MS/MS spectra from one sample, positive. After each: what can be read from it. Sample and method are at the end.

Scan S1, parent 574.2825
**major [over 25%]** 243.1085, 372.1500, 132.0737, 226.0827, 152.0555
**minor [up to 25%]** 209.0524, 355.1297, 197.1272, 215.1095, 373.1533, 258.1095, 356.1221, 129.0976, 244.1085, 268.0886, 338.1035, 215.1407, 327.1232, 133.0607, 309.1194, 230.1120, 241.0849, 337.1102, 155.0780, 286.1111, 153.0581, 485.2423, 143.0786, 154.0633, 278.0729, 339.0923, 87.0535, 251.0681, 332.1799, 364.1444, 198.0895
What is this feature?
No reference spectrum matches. Formula: undetermined. Fragments with one fitting formula: 87.0535 C3H7N2O+. Retention time: 164 s.

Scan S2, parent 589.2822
**major [over 25%]** 187.1054 [C8H15N2O3+]
**minor [up to 25%]** 226.0807 [C9H12N3O4+], 215.1031, 246.1457 [C15H20NO2+], 120.0838, 244.0867, 229.1135, 188.1078, 148.0595, 228.1288 [C5H18N5O5+], 201.1240, 253.1290, 245.0796, 459.1697, 102.0540 [C4H8NO2+], 132.1028, 143.0824 [C11H11+], 86.0941 [C5H12N+], 212.0851 [C5H14N3O6+], 217.1166, 200.1336, 344.1364 [C9H22N5O9+], 216.1034, 247.1218 [C17H15N2+], 294.1489, 197.1287 [C15H17+], 268.1178, 201.0804, 235.1200 [C16H15N2+], 110.0733, 130.1043, 139.0503 [C6H7N2O2+], 181.0603 [C8H9N2O3+], 544.2625, 130.0485 [C5H8NO3+], 375.1823
What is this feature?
Likely formula C24H40N6O11 ([M+H]+, ion C24H41N6O11+). This scan alone may not settle the call. (p = 0.87). Retention time: 179 s.
Structure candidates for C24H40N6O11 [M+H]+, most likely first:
  CC(C)CC(NC(=O)C(CC(N)=O)NC(=O)C(CCC(=O)O)NC(=O)C(NC(=O)C(N)CC(=O)O)C(C)C)C(=O)O (in silico), p=0.06
  CCC(C)C(NC(=O)C(CC(N)=O)NC(=O)C(CCC(=O)O)NC(=O)C(NC(=O)C(N)CC(=O)O)C(C)C)C(=O)O (in silico), p=0.04
  not listed, p=0.90

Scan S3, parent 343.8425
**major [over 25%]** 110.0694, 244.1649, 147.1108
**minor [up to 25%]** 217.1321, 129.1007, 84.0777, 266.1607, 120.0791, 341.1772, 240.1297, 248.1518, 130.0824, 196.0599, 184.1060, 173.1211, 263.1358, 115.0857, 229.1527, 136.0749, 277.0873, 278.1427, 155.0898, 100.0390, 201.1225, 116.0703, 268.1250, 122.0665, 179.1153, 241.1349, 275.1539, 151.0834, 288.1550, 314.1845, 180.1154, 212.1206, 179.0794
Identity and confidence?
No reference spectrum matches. Formula: undetermined. Fragments with one fitting formula: 116.0703 C5H10NO2+, 115.0857 C5H11N2O+, 100.0390 C4H6NO2+. Retention time: 168 s.

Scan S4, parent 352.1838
**major [over 25%]** 136.0739 [C8H10NO+], 110.0691 [C5H8N3+]
**minor [up to 25%]** 119.0455 [C3H7N2O3+], 137.0718, 86.0948 [C5H12N+], 84.0783 [C5H10N+], 178.1328 [C10H16N3+], 175.1137, 156.0760 [C6H10N3O2+], 150.0725, 189.1181, 235.1210 [C16H15N2+], 129.0975, 127.0840 [C6H11N2O+], 219.0721 [C11H11N2O3+], 307.1342, 259.0956 [C15H15O4+ (C2H11N3O lost)], 111.0695, 302.1460 [C16H20N3O3+ (CH6O2 lost)], 344.1721, 179.1333, 91.0552, 136.0996, 166.0576, 184.1453, 185.0451, 149.1034, 133.0588, 188.0548, 280.1368, 155.0815, 130.0456, 223.1584, 249.0893, 221.0992, 244.1711
Identity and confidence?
Likely formula C17H25N3O5 ([M+H]+, ion C17H26N3O5+). This scan alone may not settle the call. (p = 0.75). Retention time: 167 s.
Structure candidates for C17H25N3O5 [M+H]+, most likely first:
  CC(=O)NCCCCC(NC(=O)C(N)Cc1ccc(O)cc1)C(=O)O (in silico), p=0.05
  Tyr-Val-Ala, CC(NC(=O)C(NC(=O)C(N)Cc1ccc(O)cc1)C(C)C)C(=O)O, p=0.04
  Tyr-Leu-Gly, CC(C)CC(NC(=O)C(N)Cc1ccc(O)cc1)C(=O)NCC(=O)O, p=0.04
  Tyr-Ala-Val, CC(NC(=O)C(N)Cc1ccc(O)cc1)C(=O)NC(C(=O)O)C(C)C, p=0.04
  Tyr-Ile-Gly, CCC(C)C(NC(=O)C(N)Cc1ccc(O)cc1)C(=O)NCC(=O)O, p=0.04
  not listed, p=0.79

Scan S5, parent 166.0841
**major [over 25%]** 103.0526 [C8H7+ (CH5NO2 lost)], 120.0781 [C8H10N+ (CH2O2 lost)]
**minor [up to 25%]** 91.0533 [C7H7+ (C2H5NO2 lost)], 77.0371 [C6H5+ (C3H7NO2 lost)], 102.0433, 92.0565, 93.0688 [C7H9+ (C2H3NO2 lost)]
Best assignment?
[M+H]+ of C9H11NO2; best candidate, uncertain: Phenylalanine, NC(Cc1ccccc1)C(=O)O. (p = 0.68). Retention time: 38 s.
Structure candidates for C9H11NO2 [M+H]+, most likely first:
  Phenylalanine, NC(Cc1ccccc1)C(=O)O, p=0.68
  not listed, p=0.32

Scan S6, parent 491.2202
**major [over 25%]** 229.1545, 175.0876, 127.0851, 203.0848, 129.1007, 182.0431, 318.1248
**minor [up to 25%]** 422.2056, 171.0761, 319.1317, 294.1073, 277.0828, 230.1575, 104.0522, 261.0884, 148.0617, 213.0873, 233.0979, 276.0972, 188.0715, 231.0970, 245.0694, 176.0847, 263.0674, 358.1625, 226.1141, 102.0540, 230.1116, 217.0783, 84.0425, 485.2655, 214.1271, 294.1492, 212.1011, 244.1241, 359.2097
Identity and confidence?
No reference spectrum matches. Formula: undetermined. Fragments with one fitting formula: 102.0540 C4H8NO2+. Retention time: 171 s.

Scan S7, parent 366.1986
**major [over 25%]** 240.1348 [C16H18NO+], 129.1013 [C6H13N2O+], 132.0994 [C6H14NO2+], 102.0538 [C4H8NO2+], 321.1902
**minor [up to 25%]** 84.0437 [C4H6NO+], 84.0783 [C5H10N+], 339.2014, 86.0947 [C5H12N+], 197.1259 [C10H17N2O2+], 243.1292 [C11H19N2O4+], 195.1116 [C10H15N2O2+], 322.1907, 238.1472, 222.1216 [C11H16N3O2+], 223.1048 [C11H15N2O3+], 241.1391, 110.0691 [C5H8N3+], 244.0916 [C9H14N3O5+], 351.1631, 130.1028, 357.2123, 130.0475 [C5H8NO3+], 210.1537, 169.0925, 226.0733, 244.1367, 216.1015 [C13H14NO2+], 199.0647, 209.0926 [C15H13O+], 198.0846 [C8H12N3O3+], 153.1006 [C8H13N2O+], 201.1184, 292.1317, 355.1606, 139.0817
Annotation?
Ion formula probably C18H28N3O5+. This spectrum alone may not be enough to confirm it. (p = 0.64). Retention time: 178 s.

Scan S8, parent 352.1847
**major [over 25%]** 136.0734 [C8H10NO+]
**minor [up to 25%]** 137.0769, 119.0460, 91.0519 [C7H7+], 118.0653 [C8H8N+], 249.1568 [C14H21N2O2+], 84.0805, 175.1224, 110.0683, 204.1387, 85.0658, 178.1290, 120.0792, 102.0524, 313.1843, 191.0485, 147.0380, 77.0373, 125.0773, 156.0724, 182.1231, 86.0984, 114.0294, 281.1490, 238.1692, 111.0642, 183.1489, 133.0621, 203.0750, 227.1054, 106.0630, 137.1044, 286.1491, 138.0609, 182.1019, 195.0776
Best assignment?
Tentatively Tyr-Leu-Gly, CC(C)CC(NC(=O)C(N)Cc1ccc(O)cc1)C(=O)NCC(=O)O or a related isomer (C17H25N3O5, [M+H]+). (p = 0.52). Retention time: 169 s.
Structure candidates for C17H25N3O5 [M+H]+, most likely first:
  Tyr-Leu-Gly, CC(C)CC(NC(=O)C(N)Cc1ccc(O)cc1)C(=O)NCC(=O)O, p=0.17
  Tyr-Ile-Gly, CCC(C)C(NC(=O)C(N)Cc1ccc(O)cc1)C(=O)NCC(=O)O, p=0.05
  not listed, p=0.78

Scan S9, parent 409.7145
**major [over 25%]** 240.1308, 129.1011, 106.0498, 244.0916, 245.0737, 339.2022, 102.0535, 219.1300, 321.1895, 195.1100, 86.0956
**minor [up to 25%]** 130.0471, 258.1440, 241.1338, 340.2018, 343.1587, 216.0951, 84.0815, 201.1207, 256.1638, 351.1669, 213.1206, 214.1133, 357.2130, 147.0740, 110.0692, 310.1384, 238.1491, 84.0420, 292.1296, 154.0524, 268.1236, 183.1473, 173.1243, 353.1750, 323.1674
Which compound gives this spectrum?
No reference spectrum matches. Formula: undetermined. Fragments with one fitting formula: 102.0535 C4H8NO2+, 86.0956 C5H12N+, 84.0815 C5H10N+. Commonly read as 86.0956 (leucine or isoleucine immonium), 84.0815 (lysine or pipecolate immonium), though other structures fit. Retention time: 170 s.

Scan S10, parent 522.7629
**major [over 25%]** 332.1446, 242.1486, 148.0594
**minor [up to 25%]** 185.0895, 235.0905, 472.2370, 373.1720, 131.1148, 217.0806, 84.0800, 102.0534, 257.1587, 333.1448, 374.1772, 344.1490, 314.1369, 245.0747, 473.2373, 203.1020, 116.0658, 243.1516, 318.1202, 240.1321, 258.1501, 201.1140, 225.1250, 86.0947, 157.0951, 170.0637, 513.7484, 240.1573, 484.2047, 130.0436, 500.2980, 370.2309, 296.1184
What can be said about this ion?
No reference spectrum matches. Formula: undetermined. Fragments with one fitting formula: 102.0534 C4H8NO2+, 84.0800 C5H10N+. Retention time: 171 s.

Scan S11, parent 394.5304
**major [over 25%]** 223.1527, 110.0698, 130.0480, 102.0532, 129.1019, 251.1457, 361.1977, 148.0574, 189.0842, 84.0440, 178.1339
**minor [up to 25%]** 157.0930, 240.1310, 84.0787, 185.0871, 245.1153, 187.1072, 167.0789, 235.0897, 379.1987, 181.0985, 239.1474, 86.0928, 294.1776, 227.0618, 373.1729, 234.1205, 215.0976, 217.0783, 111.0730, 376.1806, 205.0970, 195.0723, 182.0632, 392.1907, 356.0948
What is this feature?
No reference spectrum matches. Formula: undetermined. Fragments with one fitting formula: 102.0532 C4H8NO2+, 84.0787 C5H10N+, 84.0440 C4H6NO+. Commonly read as 84.0787 (lysine or pipecolate immonium), 84.0440 (glutamate or glutamine fragment), though other structures fit. Retention time: 167 s.

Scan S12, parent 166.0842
**major [over 25%]** 103.0527 [C8H7+ (CH5NO2 lost)], 120.0788 [C8H10N+ (CH2O2 lost)]
**minor [up to 25%]** 91.0530 [C7H7+ (C2H5NO2 lost)], 102.0452, 77.0366 [C6H5+ (C3H7NO2 lost)], 104.0551, 119.0663
What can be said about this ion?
[M+H]+ of C9H11NO2; best candidate, uncertain: Phenylalanine, NC(Cc1ccccc1)C(=O)O. (p = 0.68). Retention time: 40 s.
Structure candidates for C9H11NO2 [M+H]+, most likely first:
  Phenylalanine, NC(Cc1ccccc1)C(=O)O, p=0.68
  not listed, p=0.32

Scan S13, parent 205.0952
**major [over 25%]** 115.0525 [C9H7+ (C2H6N2O2 lost)], 118.0636 [C8H8N+ (C3H5NO2 lost)], 143.0704, 142.0637 [C10H8N+ (CH5NO2 lost)], 144.0764, 117.0570, 91.0512
**minor [up to 25%]** 130.0647 [C9H8N+ (C2H5NO2 lost)], 146.0606, 132.0743, 119.0669, 140.0487 [C10H6N+ (CH7NO2 lost)], 116.0502, 127.0559, 145.0810, 141.0573, 160.0744 [C10H10NO+ (CH3NO lost)], 111.0381, 167.0123, 128.0461
What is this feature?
Likely formula C11H12N2O2 ([M+H]+, ion C11H13N2O2+). This scan alone may not settle the call. (p = 0.92). Retention time: 152 s.
Structure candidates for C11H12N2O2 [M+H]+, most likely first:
  Tryptophan, NC(Cc1c[nH]c2ccccc12)C(=O)O, p=0.30
  not listed, p=0.70

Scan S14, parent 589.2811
**major [over 25%]** 187.1051 [C8H15N2O3+], 215.0981
**minor [up to 25%]** 244.0890 [C9H14N3O5+], 171.0757 [C7H11N2O3+], 110.0707 [C5H8N3+], 127.0849 [C6H11N2O+], 216.0987 [C13H14NO2+], 102.0523, 189.0800, 227.0628, 245.0725, 294.1424 [C14H20N3O4+], 155.0852 [C12H11+], 188.1030, 242.1637 [C15H20N3+], 129.1014 [C6H13N2O+], 173.0881, 156.0747 [C6H10N3O2+], 242.1080 [C5H16N5O6+], 253.1249, 295.1409 [C18H19N2O2+], 229.1161, 240.1315 [C11H18N3O3+], 201.1250 [C14H17O+], 244.1286, 313.1651, 185.0532, 357.1727, 209.0932 [C15H13O+], 86.0969 [C5H12N+], 157.0911, 169.1005 [C13H13+], 183.1076 [C4H15N4O4+], 144.0631 [C6H10NO3+], 175.0878, 459.1706
Best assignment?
Likely formula C24H40N6O11 ([M+H]+, ion C24H41N6O11+). This scan alone may not settle the call. (p = 0.79). Retention time: 177 s.

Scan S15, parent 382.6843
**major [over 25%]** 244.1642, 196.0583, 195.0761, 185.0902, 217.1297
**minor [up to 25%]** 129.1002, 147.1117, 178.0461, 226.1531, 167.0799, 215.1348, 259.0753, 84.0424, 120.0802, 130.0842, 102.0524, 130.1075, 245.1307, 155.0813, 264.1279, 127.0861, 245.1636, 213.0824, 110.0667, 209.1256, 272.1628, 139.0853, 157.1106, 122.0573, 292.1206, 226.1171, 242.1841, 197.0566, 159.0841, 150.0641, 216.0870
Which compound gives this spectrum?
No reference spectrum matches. Formula: undetermined. Fragments with one fitting formula: 120.0802 C8H10N+, 102.0524 C4H8NO2+. Retention time: 179 s.

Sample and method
Sample origin: Mus musculus
Mass spectrometer: maXis
Preparation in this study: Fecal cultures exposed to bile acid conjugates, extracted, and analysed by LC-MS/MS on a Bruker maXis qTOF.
This injection: method: LC-MS maXis; dose: 50 uM; treatment: Gly-conjugated bile acid; material: fecal culture
Study: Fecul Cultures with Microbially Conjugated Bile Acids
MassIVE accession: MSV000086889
